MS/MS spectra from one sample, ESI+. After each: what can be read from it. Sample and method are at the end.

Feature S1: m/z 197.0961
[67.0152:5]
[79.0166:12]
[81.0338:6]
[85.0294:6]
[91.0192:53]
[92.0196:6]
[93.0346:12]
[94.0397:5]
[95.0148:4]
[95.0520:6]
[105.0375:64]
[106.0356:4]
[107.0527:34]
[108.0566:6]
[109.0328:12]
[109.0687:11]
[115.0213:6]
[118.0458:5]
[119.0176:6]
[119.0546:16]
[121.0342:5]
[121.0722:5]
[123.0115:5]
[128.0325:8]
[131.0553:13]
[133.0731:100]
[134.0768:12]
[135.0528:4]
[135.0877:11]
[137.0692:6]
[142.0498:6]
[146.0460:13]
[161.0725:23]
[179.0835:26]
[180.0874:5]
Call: No confident formula. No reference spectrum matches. tR 3.0 min.

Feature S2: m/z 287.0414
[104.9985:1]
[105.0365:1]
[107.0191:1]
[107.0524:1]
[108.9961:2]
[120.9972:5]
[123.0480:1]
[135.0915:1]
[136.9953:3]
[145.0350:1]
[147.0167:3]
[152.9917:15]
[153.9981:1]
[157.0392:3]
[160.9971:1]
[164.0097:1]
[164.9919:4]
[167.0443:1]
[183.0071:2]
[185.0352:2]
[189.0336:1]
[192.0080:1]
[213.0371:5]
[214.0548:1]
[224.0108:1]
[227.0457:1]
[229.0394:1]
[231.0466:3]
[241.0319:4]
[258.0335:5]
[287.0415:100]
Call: Low-mass fragments fit 157.0392 C9H5N2O+, 135.0915 C8H11N2+. No confident formula. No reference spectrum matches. tR 3.2 min.

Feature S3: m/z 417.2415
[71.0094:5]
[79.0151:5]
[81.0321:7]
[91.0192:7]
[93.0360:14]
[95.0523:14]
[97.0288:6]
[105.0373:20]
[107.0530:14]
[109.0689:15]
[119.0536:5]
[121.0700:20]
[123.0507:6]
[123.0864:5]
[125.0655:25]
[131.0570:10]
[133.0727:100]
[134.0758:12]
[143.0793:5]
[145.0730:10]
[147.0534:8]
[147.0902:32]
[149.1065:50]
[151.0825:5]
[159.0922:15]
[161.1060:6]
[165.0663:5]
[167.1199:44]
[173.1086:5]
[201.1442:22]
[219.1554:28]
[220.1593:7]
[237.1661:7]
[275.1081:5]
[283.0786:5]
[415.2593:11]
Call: Low-mass fragments fit 159.0922 C10H11N2+, 97.0288 C5H5O2+. Possible markers: 159.0922 (tryptophan immonium). No confident formula. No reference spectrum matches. tR 3.4 min.

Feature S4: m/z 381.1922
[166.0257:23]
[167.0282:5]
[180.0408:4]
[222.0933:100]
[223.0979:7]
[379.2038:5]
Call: No confident formula. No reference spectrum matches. tR 3.7 min.

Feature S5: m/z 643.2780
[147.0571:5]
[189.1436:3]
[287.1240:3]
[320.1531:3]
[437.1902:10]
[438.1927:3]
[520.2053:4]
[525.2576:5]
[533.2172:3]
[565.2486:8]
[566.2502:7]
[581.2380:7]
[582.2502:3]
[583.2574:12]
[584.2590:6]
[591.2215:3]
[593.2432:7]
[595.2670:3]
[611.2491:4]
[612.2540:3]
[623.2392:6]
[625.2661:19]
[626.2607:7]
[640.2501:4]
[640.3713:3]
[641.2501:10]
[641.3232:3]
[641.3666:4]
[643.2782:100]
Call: Likely formula C35H38N4O8 ([M+H]+, ion C35H39N4O8+). tR 4.6 min.

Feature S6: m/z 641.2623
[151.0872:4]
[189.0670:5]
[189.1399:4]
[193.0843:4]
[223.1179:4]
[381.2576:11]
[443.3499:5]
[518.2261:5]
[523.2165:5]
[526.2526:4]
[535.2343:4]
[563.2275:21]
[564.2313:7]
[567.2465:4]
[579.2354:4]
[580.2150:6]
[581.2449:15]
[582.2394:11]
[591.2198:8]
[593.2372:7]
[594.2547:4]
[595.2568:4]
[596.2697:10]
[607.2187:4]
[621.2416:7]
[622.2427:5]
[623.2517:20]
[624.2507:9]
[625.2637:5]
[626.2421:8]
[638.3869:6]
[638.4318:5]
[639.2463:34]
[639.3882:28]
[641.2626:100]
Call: Likely formula C35H36N4O8 ([M+H]+, ion C35H37N4O8+). tR 4.8 min.

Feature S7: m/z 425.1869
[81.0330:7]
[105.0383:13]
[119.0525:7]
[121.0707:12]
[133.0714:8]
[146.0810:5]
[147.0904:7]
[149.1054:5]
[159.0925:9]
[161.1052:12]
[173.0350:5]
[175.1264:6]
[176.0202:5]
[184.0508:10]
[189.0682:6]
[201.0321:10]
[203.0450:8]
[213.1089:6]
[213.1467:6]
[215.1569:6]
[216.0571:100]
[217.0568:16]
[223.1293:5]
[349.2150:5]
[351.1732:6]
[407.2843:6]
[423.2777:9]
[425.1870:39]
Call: Low-mass fragments fit 146.0810 C6H12NO3+, 81.0330 C5H5O+. No confident formula. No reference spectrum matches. tR 5.1 min.

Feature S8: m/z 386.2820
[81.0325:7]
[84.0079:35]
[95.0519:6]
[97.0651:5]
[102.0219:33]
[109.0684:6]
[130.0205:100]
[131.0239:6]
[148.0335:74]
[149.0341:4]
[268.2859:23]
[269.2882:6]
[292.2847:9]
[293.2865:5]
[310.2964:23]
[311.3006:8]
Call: Low-mass fragments fit 97.0651 C6H9O+, 84.0079 C3H2NO2+. No confident formula. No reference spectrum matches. tR 5.4 min.

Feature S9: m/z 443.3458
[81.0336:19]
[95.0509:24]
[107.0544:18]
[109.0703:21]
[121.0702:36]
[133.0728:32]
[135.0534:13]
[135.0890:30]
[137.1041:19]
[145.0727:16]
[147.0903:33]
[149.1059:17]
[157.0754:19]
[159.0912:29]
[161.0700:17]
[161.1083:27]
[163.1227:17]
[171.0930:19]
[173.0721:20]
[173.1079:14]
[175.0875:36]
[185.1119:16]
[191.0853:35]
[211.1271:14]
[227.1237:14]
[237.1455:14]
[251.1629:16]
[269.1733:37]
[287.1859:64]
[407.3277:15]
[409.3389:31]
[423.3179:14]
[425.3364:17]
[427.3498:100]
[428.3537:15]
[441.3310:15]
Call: Low-mass fragments fit 163.1227 C10H15N2+, 81.0336 C5H5O+. No confident formula. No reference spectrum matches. tR 5.5 min.

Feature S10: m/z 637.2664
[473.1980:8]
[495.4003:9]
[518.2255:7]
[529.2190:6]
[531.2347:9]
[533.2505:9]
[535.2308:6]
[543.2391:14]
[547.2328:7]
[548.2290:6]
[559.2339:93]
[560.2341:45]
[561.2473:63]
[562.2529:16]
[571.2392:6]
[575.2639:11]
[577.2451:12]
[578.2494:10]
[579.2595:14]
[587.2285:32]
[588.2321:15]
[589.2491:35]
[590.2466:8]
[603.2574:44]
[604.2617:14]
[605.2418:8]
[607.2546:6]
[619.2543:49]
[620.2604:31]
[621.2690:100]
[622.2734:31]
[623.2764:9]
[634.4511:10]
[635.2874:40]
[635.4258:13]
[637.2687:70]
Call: Tentative composition C36H37N4O7+. This spectrum alone may not be enough to confirm it. tR 6.0 min.

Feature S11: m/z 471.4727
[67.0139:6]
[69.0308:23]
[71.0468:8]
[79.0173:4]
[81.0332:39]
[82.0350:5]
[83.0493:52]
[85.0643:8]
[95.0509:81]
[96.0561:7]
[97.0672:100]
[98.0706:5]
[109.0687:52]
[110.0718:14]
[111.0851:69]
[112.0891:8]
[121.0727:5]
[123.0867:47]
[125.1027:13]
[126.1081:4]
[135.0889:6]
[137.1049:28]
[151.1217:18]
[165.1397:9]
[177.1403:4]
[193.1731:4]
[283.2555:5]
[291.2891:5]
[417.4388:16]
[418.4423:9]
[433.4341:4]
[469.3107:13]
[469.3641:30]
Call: Low-mass fragments fit 85.0643 C5H9O+, 83.0493 C5H7O+, 81.0332 C5H5O+. No confident formula. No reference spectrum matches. tR 6.9 min.

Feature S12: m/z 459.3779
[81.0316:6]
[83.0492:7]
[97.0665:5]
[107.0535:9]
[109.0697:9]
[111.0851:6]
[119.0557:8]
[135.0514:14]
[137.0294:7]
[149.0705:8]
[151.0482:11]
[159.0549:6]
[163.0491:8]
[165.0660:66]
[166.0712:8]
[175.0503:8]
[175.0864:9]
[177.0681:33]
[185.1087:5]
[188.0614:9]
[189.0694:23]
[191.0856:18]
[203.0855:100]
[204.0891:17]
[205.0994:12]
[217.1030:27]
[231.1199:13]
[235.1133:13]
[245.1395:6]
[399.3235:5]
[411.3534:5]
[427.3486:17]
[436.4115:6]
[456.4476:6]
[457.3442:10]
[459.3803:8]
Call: Low-mass fragments fit 159.0549 C9H7N2O+, 149.0705 C8H9N2O+, 83.0492 C5H7O+. No confident formula. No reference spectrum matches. tR 7.2 min.

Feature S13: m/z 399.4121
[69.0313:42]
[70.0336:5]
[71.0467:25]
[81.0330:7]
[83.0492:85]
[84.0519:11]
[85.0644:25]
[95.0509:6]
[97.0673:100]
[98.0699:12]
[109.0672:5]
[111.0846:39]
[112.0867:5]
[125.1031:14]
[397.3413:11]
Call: Low-mass fragments fit 85.0644 C5H9O+, 83.0492 C5H7O+. No confident formula. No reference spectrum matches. tR 7.4 min.

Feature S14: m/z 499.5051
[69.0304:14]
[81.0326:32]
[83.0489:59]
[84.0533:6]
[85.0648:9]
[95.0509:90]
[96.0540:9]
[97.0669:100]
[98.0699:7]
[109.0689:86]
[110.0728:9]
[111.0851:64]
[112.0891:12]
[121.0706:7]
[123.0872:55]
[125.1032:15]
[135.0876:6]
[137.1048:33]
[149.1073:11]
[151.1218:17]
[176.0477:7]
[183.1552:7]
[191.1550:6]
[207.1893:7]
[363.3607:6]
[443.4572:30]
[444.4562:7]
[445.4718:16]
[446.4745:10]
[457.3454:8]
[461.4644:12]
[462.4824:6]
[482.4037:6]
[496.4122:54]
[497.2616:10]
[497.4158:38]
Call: Precursor loses 3 H2O to 445.4718. Low-mass fragments fit 149.1073 C9H13N2+, 85.0648 C5H9O+, 83.0489 C5H7O+. No confident formula. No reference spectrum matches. tR 7.4 min.

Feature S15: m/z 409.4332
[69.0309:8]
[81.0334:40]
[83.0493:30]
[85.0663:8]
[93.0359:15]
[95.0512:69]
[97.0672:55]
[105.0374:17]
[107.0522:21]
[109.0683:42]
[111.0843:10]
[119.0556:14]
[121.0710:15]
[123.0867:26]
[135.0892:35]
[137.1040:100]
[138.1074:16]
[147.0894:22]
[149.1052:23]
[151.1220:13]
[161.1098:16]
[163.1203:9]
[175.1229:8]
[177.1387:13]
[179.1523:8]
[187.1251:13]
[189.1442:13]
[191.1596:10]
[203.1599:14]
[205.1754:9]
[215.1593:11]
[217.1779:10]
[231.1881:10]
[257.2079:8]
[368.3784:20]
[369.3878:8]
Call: Low-mass fragments fit 83.0493 C5H7O+, 81.0334 C5H5O+. No confident formula. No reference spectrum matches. tR 7.7 min.

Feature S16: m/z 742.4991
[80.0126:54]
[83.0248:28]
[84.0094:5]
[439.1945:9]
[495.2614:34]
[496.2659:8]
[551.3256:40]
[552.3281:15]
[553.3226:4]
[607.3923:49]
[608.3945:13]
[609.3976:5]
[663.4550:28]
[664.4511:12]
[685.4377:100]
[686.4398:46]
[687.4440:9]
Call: Precursor loses C6H6 to 664.4511. Low-mass fragments fit 80.0126 C4H2NO+. No confident formula. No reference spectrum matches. tR 8.4 min.

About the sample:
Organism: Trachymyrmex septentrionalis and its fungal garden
Instrument: impact HD
Study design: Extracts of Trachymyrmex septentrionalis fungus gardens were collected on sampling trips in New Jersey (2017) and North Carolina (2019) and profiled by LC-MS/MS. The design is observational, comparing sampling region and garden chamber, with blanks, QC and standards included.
Extract: dichloromethane:methanol 2:1
Material: fungus garden
Latitude and longitude as deposited: 35.86 N, 78.76 W
Project: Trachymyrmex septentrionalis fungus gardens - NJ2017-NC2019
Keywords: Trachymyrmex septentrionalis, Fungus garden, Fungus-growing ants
